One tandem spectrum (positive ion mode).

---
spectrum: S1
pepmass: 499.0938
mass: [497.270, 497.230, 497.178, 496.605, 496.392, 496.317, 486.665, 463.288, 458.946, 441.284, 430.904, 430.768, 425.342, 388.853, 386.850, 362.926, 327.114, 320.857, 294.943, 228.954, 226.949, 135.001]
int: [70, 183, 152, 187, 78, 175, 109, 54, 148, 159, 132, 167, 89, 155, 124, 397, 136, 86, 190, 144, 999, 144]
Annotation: Likely inorganic or metal-containing ion. Estimated probability 0.65. tR 9.1 min.

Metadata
Source: Homo sapiens
Mass spectrometer: maXis
Preparation in this study: Moist swabs (50% ethanol), extracted in ethanol-water (1:1); reverse-phase C18 LC, ESI positive, Bruker maXis Impact MS/MS.
Clinical group: healthy
Extract: ethanol-water (1:1)
Material: skin swab
Method: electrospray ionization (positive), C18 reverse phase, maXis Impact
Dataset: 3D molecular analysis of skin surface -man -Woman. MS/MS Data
